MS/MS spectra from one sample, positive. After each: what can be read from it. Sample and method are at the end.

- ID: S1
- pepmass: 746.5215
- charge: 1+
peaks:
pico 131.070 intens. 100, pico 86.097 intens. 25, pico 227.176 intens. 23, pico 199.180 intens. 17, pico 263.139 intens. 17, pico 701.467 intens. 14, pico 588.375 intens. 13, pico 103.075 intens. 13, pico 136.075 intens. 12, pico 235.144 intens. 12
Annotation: Ion formula probably C36H76NO14+. A better scan would help confirm this. Elutes at 295 s.
Peak assignments: 701.467: C34H69O14+ (loss of C2H7N) | 131.070: C6H11O3+ | 103.075: C5H11O2+

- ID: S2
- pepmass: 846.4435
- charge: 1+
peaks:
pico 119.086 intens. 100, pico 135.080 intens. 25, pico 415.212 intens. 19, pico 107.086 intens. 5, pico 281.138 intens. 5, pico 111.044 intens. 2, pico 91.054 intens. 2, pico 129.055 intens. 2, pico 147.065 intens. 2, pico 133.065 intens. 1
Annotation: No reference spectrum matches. No confident formula. Low-mass fragments fit 119.086 C9H11+, 107.086 C8H11+. Elutes at 290 s.

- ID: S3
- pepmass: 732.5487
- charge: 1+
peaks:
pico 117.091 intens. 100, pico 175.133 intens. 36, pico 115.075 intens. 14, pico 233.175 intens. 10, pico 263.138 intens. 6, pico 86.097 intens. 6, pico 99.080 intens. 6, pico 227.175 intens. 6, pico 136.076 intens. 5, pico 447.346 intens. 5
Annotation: [M+NH4]+ of C36H74O13, probably PPG (12), CC(O)COC(C)COC(C)COC(C)COC(C)COC(C)COC(C)COC(C)COC(C)COC(C)COC(C)COC(C)CO. Elutes at 294 s.
Peak assignments: 233.175: C12H25O4+ | 175.133: C9H19O3+ | 117.091: C6H13O2+ | 115.075: C6H11O2+ | 99.080: C6H11O+
Structure candidates for C36H74O13 [M+NH4]+, most likely first: PPG (12), CC(O)COC(C)COC(C)COC(C)COC(C)COC(C)COC(C)COC(C)COC(C)COC(C)COC(C)COC(C)CO (87%) | none of these (13%)

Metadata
Organisms in the study include: Pseudomonas, Bacillus, Melon
Instrument: Q Exactive
Study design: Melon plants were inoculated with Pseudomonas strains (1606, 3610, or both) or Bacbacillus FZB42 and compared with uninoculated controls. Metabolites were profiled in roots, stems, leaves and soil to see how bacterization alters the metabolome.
Treatment: uninoculated control
Material: soil
Dataset: bacterized plants
Repository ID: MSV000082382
